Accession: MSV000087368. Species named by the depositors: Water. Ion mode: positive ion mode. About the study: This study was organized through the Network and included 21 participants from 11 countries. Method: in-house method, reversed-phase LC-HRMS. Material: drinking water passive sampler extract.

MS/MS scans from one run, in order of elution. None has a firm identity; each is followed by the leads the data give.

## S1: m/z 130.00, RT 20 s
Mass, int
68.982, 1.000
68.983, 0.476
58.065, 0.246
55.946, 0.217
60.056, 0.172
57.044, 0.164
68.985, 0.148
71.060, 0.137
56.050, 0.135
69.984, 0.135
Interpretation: Reads as inorganic or metal-containing ion. This scan alone may not settle the call.

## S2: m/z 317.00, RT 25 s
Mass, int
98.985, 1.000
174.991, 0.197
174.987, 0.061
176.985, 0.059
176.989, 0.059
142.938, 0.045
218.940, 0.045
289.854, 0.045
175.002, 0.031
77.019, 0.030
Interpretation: Reads as inorganic or metal-containing ion. This scan alone may not settle the call.

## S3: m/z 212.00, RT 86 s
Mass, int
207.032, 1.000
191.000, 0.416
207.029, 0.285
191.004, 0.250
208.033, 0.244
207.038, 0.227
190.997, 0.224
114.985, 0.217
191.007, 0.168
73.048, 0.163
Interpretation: Unknown.

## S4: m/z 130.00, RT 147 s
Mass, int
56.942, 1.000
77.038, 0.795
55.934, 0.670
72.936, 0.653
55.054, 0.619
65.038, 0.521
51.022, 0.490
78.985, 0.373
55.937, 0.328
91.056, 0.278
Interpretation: Not annotated.

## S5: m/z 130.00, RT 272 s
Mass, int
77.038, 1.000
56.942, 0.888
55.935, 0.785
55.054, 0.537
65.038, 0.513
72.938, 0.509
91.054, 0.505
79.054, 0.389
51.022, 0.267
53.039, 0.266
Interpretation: Not annotated.

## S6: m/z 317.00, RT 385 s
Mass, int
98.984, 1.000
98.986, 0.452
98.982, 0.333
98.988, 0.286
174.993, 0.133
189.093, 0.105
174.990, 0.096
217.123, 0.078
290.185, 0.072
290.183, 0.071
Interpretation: Not annotated.

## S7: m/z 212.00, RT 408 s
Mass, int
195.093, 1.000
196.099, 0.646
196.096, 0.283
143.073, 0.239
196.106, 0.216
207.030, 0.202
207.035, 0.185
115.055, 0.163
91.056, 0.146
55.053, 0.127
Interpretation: Unknown.

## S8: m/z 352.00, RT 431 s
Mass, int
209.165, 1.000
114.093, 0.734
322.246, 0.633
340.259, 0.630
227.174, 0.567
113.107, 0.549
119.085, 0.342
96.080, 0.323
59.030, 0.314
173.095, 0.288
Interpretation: By mass alone: 113.107 C6H13N2+, 96.080 C6H10N+.

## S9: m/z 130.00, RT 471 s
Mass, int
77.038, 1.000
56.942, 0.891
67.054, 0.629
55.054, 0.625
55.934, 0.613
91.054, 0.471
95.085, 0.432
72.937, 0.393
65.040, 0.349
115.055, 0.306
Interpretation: No annotation.

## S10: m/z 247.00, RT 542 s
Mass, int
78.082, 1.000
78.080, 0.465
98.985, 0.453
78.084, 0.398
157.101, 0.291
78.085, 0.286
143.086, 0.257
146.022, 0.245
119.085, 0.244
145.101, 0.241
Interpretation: No annotation.

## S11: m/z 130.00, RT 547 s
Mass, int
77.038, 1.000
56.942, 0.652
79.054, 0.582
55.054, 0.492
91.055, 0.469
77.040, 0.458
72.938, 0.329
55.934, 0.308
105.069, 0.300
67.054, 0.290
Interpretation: Unknown.

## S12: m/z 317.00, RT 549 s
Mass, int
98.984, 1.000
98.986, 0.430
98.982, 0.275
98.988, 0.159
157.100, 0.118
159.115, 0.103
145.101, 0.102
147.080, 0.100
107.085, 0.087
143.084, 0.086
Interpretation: By mass alone: 107.085 C8H11+.

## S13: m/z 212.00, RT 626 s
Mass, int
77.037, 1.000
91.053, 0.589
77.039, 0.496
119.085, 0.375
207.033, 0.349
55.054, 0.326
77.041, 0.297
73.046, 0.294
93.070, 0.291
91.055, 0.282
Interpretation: No confident match or formula.

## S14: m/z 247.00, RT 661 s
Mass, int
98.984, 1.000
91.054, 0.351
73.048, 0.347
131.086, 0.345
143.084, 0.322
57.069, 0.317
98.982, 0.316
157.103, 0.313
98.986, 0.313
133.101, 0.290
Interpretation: By mass alone: 91.054 C7H7+.

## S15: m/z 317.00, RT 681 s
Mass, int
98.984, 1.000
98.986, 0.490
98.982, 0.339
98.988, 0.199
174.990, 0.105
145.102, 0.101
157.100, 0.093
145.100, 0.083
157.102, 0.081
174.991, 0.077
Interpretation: Unknown.

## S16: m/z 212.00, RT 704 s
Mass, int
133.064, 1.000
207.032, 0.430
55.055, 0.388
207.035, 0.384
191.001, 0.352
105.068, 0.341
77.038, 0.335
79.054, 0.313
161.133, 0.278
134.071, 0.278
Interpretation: By mass alone: 77.038 C6H5+.

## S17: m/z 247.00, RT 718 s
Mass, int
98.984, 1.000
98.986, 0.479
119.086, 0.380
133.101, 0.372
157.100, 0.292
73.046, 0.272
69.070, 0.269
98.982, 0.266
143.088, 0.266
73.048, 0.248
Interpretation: No annotation.

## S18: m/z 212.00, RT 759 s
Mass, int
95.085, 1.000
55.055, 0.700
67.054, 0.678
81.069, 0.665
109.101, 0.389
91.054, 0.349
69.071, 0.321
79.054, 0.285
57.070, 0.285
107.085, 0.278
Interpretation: Unknown.

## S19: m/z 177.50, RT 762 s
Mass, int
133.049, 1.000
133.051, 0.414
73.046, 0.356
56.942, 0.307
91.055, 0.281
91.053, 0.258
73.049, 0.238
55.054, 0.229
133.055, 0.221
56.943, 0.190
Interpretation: Not annotated.

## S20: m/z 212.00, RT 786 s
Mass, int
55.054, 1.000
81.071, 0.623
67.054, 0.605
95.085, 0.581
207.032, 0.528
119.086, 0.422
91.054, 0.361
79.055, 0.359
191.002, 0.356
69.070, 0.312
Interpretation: Unassigned.

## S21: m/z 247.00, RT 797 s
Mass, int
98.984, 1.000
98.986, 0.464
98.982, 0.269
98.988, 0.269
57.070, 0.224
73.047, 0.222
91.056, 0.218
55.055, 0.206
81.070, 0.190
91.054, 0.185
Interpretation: By mass alone: 55.055 C4H7+.

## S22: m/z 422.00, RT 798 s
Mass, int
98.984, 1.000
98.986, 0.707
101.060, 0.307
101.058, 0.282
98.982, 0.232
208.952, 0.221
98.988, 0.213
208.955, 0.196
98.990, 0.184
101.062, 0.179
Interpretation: No annotation.

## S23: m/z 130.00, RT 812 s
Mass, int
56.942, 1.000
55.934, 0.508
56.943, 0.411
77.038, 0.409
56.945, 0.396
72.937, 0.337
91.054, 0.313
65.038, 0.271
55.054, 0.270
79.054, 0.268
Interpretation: No confident match or formula.

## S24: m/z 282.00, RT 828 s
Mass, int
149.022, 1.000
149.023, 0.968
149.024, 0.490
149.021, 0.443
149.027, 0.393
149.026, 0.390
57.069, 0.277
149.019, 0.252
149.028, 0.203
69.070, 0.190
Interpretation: By mass alone: 69.070 C5H9+, 57.069 C4H9+.

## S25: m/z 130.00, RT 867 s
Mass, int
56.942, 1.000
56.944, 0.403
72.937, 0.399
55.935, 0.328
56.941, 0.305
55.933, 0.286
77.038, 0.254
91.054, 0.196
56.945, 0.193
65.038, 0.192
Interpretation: Unassigned.

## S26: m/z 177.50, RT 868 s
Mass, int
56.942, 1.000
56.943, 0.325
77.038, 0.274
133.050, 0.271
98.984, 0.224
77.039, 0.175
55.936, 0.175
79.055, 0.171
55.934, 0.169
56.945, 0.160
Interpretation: Unassigned.

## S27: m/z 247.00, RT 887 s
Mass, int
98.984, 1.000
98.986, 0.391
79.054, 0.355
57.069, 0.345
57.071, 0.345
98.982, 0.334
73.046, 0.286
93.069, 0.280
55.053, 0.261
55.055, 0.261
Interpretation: By mass alone: 79.054 C6H7+.

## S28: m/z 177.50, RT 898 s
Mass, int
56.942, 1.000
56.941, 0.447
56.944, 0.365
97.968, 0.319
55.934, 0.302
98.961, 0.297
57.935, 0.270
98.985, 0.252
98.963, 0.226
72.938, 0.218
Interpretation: Unknown.

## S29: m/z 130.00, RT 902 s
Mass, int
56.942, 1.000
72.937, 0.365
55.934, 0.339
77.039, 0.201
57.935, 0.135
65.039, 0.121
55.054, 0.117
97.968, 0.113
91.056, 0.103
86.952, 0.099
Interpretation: Unassigned.

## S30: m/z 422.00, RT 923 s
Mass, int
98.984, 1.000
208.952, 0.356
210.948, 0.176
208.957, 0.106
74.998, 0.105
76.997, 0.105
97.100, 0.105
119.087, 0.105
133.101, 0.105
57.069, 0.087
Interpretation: Reads as inorganic or metal-containing ion. This scan alone may not settle the call.
